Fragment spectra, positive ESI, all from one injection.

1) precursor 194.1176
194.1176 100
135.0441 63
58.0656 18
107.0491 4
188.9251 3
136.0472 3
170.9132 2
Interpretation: Tentatively (4-carboxyphenyl)methyl-trimethylazanium, C[N+](C)(C)Cc1ccc(C(=O)O)cc1 (C11H16NO2, [M]+). (p = 0.58). It comes off at 2 s.
Structure candidates for C11H16NO2 [M]+, most likely first: (4-carboxyphenyl)methyl-trimethylazanium, C[N+](C)(C)Cc1ccc(C(=O)O)cc1 58%; (3-carboxyphenyl)methyl-trimethylazanium, C[N+](C)(C)Cc1cccc(C(=O)O)c1 6%; other 36%
Assigned peaks: m/z 194.1176 precursor; m/z 135.0441 C8H7O2+ loss of C3H9N; m/z 107.0491 C7H7O+ loss of C4H9NO; m/z 58.0656 C3H8N+

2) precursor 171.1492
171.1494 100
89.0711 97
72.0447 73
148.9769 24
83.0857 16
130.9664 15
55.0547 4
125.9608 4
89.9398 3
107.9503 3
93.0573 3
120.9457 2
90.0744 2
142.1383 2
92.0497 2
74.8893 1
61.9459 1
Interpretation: Tentatively 3-Cyclohexyl-1,1-dimethylurea, CN(C)C(=O)NC1CCCCC1 (C9H18N2O, [M+H]+). (p = 0.57). It comes off at 3 s.
Structure candidates for C9H18N2O [M+H]+, most likely first: 3-Cyclohexyl-1,1-dimethylurea, CN(C)C(=O)NC1CCCCC1 57%; other 43%
Assigned peaks: m/z 171.1494 precursor; m/z 89.0711 C3H9N2O+ loss of C6H10; m/z 83.0857 C6H11+ loss of C3H8N2O; m/z 72.0447 C3H6NO+ loss of C6H13N; m/z 55.0547 C4H7+

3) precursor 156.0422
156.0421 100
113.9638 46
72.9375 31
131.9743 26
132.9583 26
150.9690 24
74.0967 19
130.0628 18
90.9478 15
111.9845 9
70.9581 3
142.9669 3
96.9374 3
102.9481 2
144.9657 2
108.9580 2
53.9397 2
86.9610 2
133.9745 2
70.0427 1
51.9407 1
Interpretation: Likely inorganic or metal-containing ion. This scan alone may not settle the call. (p = 0.78). It comes off at 3 s.

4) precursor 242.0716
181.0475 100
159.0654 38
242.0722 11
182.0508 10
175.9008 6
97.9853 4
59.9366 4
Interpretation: Likely triacetin, CC(=O)OCC(COC(C)=O)OC(C)=O (C9H14O6, [M+Na]+). Class: Glycerolipids. The selected precursor is its M+1 isotope peak. (p = 0.87). It comes off at 4 s.

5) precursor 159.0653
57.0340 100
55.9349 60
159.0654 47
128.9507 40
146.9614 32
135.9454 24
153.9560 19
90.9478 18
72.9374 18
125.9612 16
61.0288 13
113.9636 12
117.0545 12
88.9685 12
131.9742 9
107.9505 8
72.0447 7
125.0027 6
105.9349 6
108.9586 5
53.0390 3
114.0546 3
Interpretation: Tentative composition C7H11O4+. It comes off at 7 s.

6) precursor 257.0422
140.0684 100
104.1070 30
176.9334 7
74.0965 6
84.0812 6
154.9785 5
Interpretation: Tentative composition C7H14O8P+. This ion alone may not settle the call. Much of the strong signal is not assigned to this ion. It comes off at 12 s.

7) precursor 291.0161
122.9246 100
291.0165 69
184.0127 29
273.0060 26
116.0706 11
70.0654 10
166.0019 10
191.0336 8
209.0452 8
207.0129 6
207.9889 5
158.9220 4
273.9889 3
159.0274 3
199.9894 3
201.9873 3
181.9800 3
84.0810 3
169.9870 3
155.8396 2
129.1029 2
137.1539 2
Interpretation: Mass differences fit H2O to 273.0060. Small ions: 70.0654 C4H8N+. No confident formula. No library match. It comes off at 13 s.

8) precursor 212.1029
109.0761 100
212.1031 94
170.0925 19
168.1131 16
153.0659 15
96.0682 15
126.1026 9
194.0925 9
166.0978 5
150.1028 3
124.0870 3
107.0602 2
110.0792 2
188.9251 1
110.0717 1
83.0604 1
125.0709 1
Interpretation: Likely N-Acetyl-3-methylhistidine, CC(=O)NC(Cc1cncn1C)C(=O)O (C9H13N3O3, [M+H]+). Class: Carboxylic acids and derivatives. (p = 0.71). It comes off at 14 s.
Structure candidates for C9H13N3O3 [M+H]+, most likely first: N-Acetyl-3-methylhistidine, CC(=O)NC(Cc1cncn1C)C(=O)O 71%; N-Acetyl-1-methyl-histidine, CC(=O)NC(Cc1cn(C)cn1)C(=O)O 7%; other 22%
Assigned peaks: m/z 212.1031 precursor; m/z 194.0925 C9H12N3O2+ loss of H2O; m/z 170.0925 C7H12N3O2+ loss of C2H2O; m/z 168.1131 C8H14N3O+ loss of CO2; m/z 166.0978 C8H12N3O+ loss of CH2O2; m/z 153.0659 C7H9N2O2+ loss of C2H5NO; m/z 126.1026 C6H12N3+ loss of C3H2O3; m/z 109.0761 C6H9N2+

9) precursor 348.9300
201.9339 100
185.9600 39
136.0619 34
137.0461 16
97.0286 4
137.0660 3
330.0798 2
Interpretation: Likely inorganic or metal-containing ion. (p = 0.80). It comes off at 15 s.

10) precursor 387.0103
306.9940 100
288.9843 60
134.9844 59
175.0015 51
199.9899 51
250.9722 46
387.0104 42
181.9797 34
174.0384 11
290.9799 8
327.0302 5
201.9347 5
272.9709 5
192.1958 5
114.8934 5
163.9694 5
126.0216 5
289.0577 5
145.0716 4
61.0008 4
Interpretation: Tentative composition C10H13KN4O8P+. Class: Purine nucleotides. (p = 0.85). It comes off at 16 s.
Assigned peaks: m/z 387.0104 precursor; m/z 250.9722 C5H9KO7P+; m/z 174.0384 C4H6N4O4+•; m/z 145.0716 C4H9N4O2+

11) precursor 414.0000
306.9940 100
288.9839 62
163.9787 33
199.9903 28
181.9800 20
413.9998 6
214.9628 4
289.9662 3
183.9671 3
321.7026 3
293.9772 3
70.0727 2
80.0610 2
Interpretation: Candidate ion formulas, none certain: C15H7F3N3O6S+, score 0.09. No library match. It comes off at 18 s.

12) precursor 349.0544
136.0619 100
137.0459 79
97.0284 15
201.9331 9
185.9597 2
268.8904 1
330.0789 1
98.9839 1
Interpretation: The ion is C10H14N4O8P+. This ion alone may not settle the call. It comes off at 18 s.

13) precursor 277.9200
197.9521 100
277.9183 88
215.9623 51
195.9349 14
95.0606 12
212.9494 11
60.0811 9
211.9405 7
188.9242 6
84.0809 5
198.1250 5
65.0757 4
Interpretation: Likely inorganic or metal-containing ion. (p = 0.80). It comes off at 20 s.

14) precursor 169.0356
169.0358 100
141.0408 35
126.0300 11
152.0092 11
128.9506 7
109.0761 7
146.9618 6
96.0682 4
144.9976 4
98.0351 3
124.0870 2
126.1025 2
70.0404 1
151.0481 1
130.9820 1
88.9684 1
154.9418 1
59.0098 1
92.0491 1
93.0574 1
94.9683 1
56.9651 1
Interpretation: Likely Uric acid, O=c1[nH]c(=O)c2[nH]c(O)nc2[nH]1 (C5H4N4O3, [M+H]+). Class: Imidazopyrimidines. (p = 0.85). It comes off at 20 s.
Structure candidates for C5H4N4O3 [M+H]+, most likely first: Uric acid, O=c1[nH]c(=O)c2[nH]c(O)nc2[nH]1 85%; 2,4-dihydro-1H-pyrazolo[4,3-d]pyrimidine-3,5,7-trione, O=c1[nH]c(=O)c2[nH][nH]c(=O)c2[nH]1 3%; other 12%
Assigned peaks: m/z 169.0358 precursor; m/z 141.0408 C4H5N4O2+ loss of CO; m/z 126.0300 C4H4N3O2+ loss of HNCO; m/z 98.0351 C3H4N3O+ loss of C2HNO2

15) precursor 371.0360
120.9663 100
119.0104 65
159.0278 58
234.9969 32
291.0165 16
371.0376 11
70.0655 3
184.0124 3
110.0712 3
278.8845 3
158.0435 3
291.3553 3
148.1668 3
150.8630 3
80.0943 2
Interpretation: Likely Inosine-5'-monophosphate, O=c1nc[nH]c2c1ncn2C1OC(COP(=O)(O)O)C(O)C1O (C10H13N4O8P, [M+Na]+). It comes off at 20 s.

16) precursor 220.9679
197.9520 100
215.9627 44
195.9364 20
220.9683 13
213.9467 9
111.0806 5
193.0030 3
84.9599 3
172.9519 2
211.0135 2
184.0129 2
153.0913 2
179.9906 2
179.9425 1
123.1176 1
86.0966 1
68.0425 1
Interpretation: Likely inorganic or metal-containing ion. (p = 0.80). It comes off at 21 s.

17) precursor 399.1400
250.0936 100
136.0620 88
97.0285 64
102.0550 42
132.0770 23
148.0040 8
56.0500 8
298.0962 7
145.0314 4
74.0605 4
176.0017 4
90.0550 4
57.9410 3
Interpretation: Small ions: 136.0620 C5H6N5+, 102.0550 C4H8NO2+, 97.0285 C5H5O2+, 56.0500 C3H6N+. No confident formula. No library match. It comes off at 21 s.

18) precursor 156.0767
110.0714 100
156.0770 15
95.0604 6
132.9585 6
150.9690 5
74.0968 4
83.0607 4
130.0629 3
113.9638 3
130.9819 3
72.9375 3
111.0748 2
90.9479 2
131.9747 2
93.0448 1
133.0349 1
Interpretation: Likely histidine, NC(Cc1c[nH]cn1)C(=O)O (C6H9N3O2, [M+H]+). Class: Carboxylic acids and derivatives. (p = 0.90). It comes off at 22 s.
Structure candidates for C6H9N3O2 [M+H]+, most likely first: histidine, NC(Cc1c[nH]cn1)C(=O)O 90%; other 10%
Assigned peaks: m/z 156.0770 precursor; m/z 110.0714 C5H8N3+ histidine immonium; m/z 95.0604 C5H7N2+ loss of CH3NO2; m/z 83.0607 C4H7N2+ loss of C2H3NO2

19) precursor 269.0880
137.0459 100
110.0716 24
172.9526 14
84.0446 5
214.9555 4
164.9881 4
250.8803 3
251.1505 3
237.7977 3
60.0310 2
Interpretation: Likely Inosine, O=c1nc[nH]c2c1ncn2C1OC(CO)C(O)C1O (C10H12N4O5, [M+H]+). Class: Purine nucleosides. (p = 0.73). It comes off at 23 s.
Structure candidates for C10H12N4O5 [M+H]+, most likely first: Inosine, O=c1nc[nH]c2c1ncn2C1OC(CO)C(O)C1O 73%; Allopurinol riboside, OCC1OC(n2ncc3c(O)ncnc32)C(O)C1O 10%; other 17%
Assigned peaks: m/z 137.0459 C5H5N4O+; m/z 110.0716 C5H8N3+; m/z 84.0446 C4H6NO+

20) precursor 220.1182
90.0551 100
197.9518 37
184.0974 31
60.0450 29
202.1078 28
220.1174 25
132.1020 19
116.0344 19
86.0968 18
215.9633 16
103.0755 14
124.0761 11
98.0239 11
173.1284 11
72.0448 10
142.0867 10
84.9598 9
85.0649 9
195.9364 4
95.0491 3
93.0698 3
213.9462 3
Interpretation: Likely pantothenic acid, CC(C)(CO)C(O)C(=O)NCCC(=O)O (C9H17NO5, [M+H]+). (p = 0.81). It comes off at 29 s.
Structure candidates for C9H17NO5 [M+H]+, most likely first: pantothenic acid, CC(C)(CO)C(O)C(=O)NCCC(=O)O 81%; other 19%
Assigned peaks: m/z 220.1174 precursor; m/z 202.1078 C9H16NO4+ loss of H2O; m/z 184.0974 C9H14NO3+ loss of 2 H2O; m/z 142.0867 C7H12NO2+ loss of C2H6O3; m/z 132.1020 C6H14NO2+ loss of C3H4O3; m/z 124.0761 C7H10NO+ loss of C2H8O4; m/z 116.0344 C4H6NO3+; m/z 103.0755 C5H11O2+; m/z 98.0239 C4H4NO2+; m/z 90.0551 C3H8NO2+; m/z 86.0968 C5H12N+; m/z 85.0649 C5H9O+; m/z 72.0448 C3H6NO+; m/z 60.0450 C2H6NO+

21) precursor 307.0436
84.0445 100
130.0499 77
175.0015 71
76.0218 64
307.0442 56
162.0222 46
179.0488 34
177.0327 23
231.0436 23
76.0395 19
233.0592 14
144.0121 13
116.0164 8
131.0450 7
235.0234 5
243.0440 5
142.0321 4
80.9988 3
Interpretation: Mass differences fit C5H8O4 to 175.0015. Small ions: 130.0499 C5H8NO3+, 84.0445 C4H6NO+, 76.0395 C2H6NO2+. Candidate ion formulas, none certain: C8H12N4O7P+, score 0.44. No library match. It comes off at 32 s.

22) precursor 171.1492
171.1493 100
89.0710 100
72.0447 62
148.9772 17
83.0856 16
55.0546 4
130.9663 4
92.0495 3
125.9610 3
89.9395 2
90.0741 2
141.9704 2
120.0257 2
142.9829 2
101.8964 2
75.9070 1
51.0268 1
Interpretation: Ion C9H19N2O+, likely [M+H]+ of C9H18N2O; structure open. (p = 0.89). It comes off at 33 s.
Structure candidates for C9H18N2O [M+H]+, most likely first: 3-Cyclohexyl-1,1-dimethylurea, CN(C)C(=O)NC1CCCCC1 28%; other 72%
Assigned peaks: m/z 171.1493 precursor; m/z 89.0710 C3H9N2O+ loss of C6H10; m/z 83.0856 C6H11+ loss of C3H8N2O; m/z 72.0447 C3H6NO+ loss of C6H13N; m/z 55.0546 C4H7+

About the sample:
Organism or sample type: Mus musculus
Instrument: Q Exactive
Preparation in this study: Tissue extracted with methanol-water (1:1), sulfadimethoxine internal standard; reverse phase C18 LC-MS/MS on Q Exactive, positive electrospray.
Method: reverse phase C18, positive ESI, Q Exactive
Material: esophagus
Extract: methanol-water (1:1)
Dataset: ABX 3D Mouse Plates 1-16
Tags: 3DMouse
